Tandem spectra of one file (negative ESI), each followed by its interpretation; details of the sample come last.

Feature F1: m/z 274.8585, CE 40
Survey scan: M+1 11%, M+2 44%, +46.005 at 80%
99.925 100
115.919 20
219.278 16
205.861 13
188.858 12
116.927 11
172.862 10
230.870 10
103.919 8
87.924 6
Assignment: Likely inorganic or metal-containing ion. Estimated probability 0.80. Eluted at 16 s.

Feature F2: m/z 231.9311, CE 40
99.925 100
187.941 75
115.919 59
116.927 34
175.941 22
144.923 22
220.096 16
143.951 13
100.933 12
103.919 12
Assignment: Likely inorganic or metal-containing ion. Estimated probability 0.80. Eluted at 17 s.

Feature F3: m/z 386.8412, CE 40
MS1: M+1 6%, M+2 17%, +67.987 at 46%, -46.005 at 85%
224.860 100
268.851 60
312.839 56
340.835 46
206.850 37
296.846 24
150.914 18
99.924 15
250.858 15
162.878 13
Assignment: Likely inorganic or metal-containing ion. Estimated probability 0.80. Eluted at 17 s.

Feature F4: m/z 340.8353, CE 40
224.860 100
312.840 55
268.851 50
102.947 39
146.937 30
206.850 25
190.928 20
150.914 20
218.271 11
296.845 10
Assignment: Likely inorganic or metal-containing ion. Estimated probability 0.80. The spectrum may be mixed. Eluted at 17 s.

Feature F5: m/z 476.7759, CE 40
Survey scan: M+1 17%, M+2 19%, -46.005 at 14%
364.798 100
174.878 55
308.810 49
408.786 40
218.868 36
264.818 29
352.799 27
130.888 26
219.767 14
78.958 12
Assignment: Likely inorganic or metal-containing ion. Estimated probability 0.80. Eluted at 17 s.

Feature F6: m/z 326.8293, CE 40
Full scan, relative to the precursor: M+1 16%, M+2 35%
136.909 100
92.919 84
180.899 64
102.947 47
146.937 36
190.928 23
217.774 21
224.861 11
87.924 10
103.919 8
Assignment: Likely inorganic or metal-containing ion. Estimated probability 0.80. Eluted at 17 s.

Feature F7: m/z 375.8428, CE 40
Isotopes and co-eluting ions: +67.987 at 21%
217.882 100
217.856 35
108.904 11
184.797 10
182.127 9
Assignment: Likely inorganic or metal-containing ion. Estimated probability 0.65. Eluted at 18 s.

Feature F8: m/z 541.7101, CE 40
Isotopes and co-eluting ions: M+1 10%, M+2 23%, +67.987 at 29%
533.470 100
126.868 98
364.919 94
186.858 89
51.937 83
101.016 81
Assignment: Likely inorganic or metal-containing ion. Estimated probability 0.65. Eluted at 18 s.

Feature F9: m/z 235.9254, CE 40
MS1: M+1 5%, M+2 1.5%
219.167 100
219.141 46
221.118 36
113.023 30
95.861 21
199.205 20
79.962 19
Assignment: Likely inorganic or metal-containing ion. This scan alone may not settle the call. Estimated probability 0.78. Eluted at 18 s.

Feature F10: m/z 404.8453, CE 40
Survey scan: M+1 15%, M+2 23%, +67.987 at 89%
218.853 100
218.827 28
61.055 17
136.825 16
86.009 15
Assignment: Likely inorganic or metal-containing ion. Estimated probability 0.65. Eluted at 18 s.

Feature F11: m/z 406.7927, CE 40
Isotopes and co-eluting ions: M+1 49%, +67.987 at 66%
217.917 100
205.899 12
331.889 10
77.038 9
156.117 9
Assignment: Likely inorganic or metal-containing ion. Estimated probability 0.65. Eluted at 18 s.

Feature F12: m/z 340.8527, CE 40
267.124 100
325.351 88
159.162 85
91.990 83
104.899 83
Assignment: Likely inorganic or metal-containing ion. This scan alone may not settle the call. Estimated probability 0.78. The spectrum may be mixed. Eluted at 18 s.

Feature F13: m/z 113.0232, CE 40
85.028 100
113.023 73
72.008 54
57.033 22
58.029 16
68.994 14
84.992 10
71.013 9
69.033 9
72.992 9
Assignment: Mass differences fit CO to 85.028. Formula: undetermined. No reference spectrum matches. The spectrum may be mixed. Eluted at 19 s.

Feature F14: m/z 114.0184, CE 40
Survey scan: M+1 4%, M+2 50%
72.008 100 C2H2NO2- loss of C2H2O
114.018 80 precursor
58.029 25 C2H4NO- loss of C2O2
59.013 19 C2H3O2- loss of C2HNO
99.008 19
72.992 17 C2HO3- loss of C2H3N
71.013 13 C3H3O2- loss of HNCO
71.049 10
86.023 9 C3H4NO2- loss of CO
87.008 7 C3H3O3- loss of HCN
Assignment: Tentative composition C4H4NO3-. The call may need more than this one scan. Estimated probability 0.67. Eluted at 19 s.
Possible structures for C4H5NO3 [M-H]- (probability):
  1H-pyrrole-2,3,5-triol, Oc1cc(O)c(O)[nH]1, p=0.27
  N-acetyl-2-oxoacetamide, CC(=O)NC(=O)C=O, p=0.07
  1-hydroxypyrrole-2,4-diol, Oc1cc(O)n(O)c1, p=0.05
  something else, p=0.61

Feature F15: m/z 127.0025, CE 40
127.002 100 precursor
99.008 60 C4H3O3- loss of CO
71.013 58 C3H3O2- loss of C2O2
86.024 42
83.013 21 C4H3O2- loss of CO2
55.018 20 C3H3O- loss of C2O3
100.039 19
112.015 16
85.028 16
95.013 15
Assignment: Ion C5H3O4-, likely [M-H]- of C5H4O4; structure open. Estimated probability 0.81. The spectrum may be mixed. Eluted at 19 s.

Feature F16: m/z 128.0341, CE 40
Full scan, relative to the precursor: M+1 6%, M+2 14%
68.997 100 C3HO2- loss of C2H5NO
86.024 51 C3H4NO2- loss of C2H2O
128.034 45 precursor
113.994 37
100.039 23 C4H6NO2- loss of CO
96.992 22 C4HO3- loss of CH5N
72.992 17 C2HO3- loss of C3H5N
71.013 16 C3H3O2- loss of C2H3NO
57.033 16 C3H5O- loss of C2HNO2
58.029 13 C2H4NO- loss of C3H2O2
Assignment: Tentative composition C5H6NO3-. Estimated probability 0.77. Eluted at 19 s.

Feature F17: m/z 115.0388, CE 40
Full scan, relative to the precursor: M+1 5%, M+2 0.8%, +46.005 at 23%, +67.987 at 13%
99.008 100 C4H3O3- loss of CH4
115.039 74 precursor
59.013 51 C2H3O2- loss of C3H4O
100.987 49
71.013 47 C3H3O2- loss of C2H4O
71.049 42 C4H7O- loss of CO2
72.992 34 C2HO3- loss of C3H6
87.007 28 C3H3O3- loss of C2H4
83.012 18 C4H3O2- loss of CH4O
74.023 10
Assignment: Tentative composition C5H7O3-. Estimated probability 0.77. Eluted at 19 s.

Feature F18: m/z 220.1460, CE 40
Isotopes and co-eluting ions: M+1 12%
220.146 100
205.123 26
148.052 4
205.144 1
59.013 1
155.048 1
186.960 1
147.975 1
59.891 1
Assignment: Tentative formulas, best first: C12H18N3O-, score 0.39. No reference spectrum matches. Eluted at 19 s.

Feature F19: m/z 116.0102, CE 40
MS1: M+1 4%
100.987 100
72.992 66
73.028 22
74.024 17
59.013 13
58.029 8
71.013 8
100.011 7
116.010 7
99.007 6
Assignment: Tentative composition C2H2N3O3-. Some main peaks are unassigned, so the spectrum may be mixed. Eluted at 20 s.

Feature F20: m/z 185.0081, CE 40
111.007 100 C5H3O3- loss of C2H2O3
170.021 75
127.002 53 C5H3O4- loss of C2H2O2
153.018 31
68.997 28 C3HO2- loss of C4H4O4
83.013 28 C4H3O2- loss of C3H2O4
125.023 28
65.002 24 C4HO- loss of C3H4O5
110.000 24
185.008 19 precursor
Assignment: Tentative composition C7H5O6-. Estimated probability 0.84. The spectrum may be mixed. Eluted at 20 s.

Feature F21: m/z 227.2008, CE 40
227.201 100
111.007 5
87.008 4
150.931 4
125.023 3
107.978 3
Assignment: Tentative composition C14H27O2-. Possibly formed in the source. The spectrum may be mixed. Eluted at 20 s.

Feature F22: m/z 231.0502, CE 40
99.007 100 C4H3O3- loss of C5H8O4
231.052 71 precursor
71.013 69 C3H3O2- loss of C6H8O5
208.155 64
97.028 60 C5H5O2- loss of C4H6O5
197.089 59
141.987 55
Assignment: Tentative composition C9H11O7-. This scan alone may not settle the call. Estimated probability 0.72. The spectrum may be mixed. Eluted at 20 s.

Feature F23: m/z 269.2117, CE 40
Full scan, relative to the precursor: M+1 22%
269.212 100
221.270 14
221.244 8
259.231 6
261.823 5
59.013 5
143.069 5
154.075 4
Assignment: Tentative composition C16H29O3-. Possibly formed in the source. Eluted at 20 s.

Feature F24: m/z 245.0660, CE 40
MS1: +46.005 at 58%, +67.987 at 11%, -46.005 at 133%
245.066 100 precursor
99.007 81 C4H3O3- loss of C6H10O4
95.013 42 C5H3O2- loss of C5H10O5
100.860 36
Assignment: Tentative composition C10H13O7-. Another ion of the same compound would help confirm this. Estimated probability 0.73. Eluted at 20 s.

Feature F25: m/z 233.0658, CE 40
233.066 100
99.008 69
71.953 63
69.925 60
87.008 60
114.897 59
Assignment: Tentative composition C9H13O7-. The spectrum may be mixed. Eluted at 20 s.

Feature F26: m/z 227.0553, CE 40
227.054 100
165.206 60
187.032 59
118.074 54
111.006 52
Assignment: Tentative composition C10H11O6-. This scan alone may not settle the call. The spectrum may be mixed. Eluted at 20 s.

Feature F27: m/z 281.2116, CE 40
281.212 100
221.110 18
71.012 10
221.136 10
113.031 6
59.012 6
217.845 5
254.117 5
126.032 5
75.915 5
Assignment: Tentative composition C17H29O3-. This scan alone may not settle the call. The spectrum may be mixed. Eluted at 20 s.

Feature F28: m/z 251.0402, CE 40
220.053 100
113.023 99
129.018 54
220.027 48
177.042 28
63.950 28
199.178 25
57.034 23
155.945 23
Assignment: Likely inorganic or metal-containing ion. This scan alone may not settle the call. Estimated probability 0.78. The spectrum may be mixed. Eluted at 21 s.

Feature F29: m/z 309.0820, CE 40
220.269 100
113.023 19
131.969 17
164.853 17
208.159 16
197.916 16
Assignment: Tentative composition C11H17O10-. Another ion of the same compound would help confirm this. Some main peaks are unassigned, so the spectrum may be mixed. The spectrum may be mixed. Eluted at 21 s.

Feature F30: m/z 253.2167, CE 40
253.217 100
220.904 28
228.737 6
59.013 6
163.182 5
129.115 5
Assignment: Tentative composition C16H29O2-. This scan alone may not settle the call. The spectrum may be mixed. Eluted at 21 s.

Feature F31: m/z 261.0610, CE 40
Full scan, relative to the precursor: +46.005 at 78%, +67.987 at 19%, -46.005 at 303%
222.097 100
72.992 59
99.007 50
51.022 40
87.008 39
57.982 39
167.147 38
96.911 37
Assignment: Tentative composition C10H13O8-. This scan alone may not settle the call. Some main peaks are unassigned, so the spectrum may be mixed. Eluted at 21 s.

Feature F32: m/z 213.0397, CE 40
213.040 100 precursor
111.007 77 C5H3O3- loss of C4H6O3
139.002 63
95.013 52 C5H3O2- loss of C4H6O4
85.028 44 C4H5O2- loss of C5H4O4
155.033 41 C7H7O4- loss of C2H2O2
153.018 37 C7H5O4- loss of C2H4O2
140.010 33 C6H4O4-•
87.007 33
83.013 33 C4H3O2- loss of C5H6O4
Assignment: Tentative composition C9H9O6-. Estimated probability 0.76. The spectrum may be mixed. Eluted at 21 s.

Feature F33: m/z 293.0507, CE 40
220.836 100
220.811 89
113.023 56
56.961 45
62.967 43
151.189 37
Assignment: Likely inorganic or metal-containing ion. Estimated probability 0.65. The spectrum may be mixed. Eluted at 22 s.

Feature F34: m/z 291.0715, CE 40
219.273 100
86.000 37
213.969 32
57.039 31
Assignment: Tentative composition C11H15O9-. Another ion of the same compound would help confirm this. Some main peaks are unassigned, so the spectrum may be mixed. The spectrum may be mixed. Eluted at 22 s.

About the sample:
Source: Edwardsiella tarda
Mass spectrometer: Agilent 6470A
Material: Bacterial cells
Time: 5 h
Strain: ATCC 15947
Medium: M9 minimal medium
Treatment: control (no arginine)
Sample: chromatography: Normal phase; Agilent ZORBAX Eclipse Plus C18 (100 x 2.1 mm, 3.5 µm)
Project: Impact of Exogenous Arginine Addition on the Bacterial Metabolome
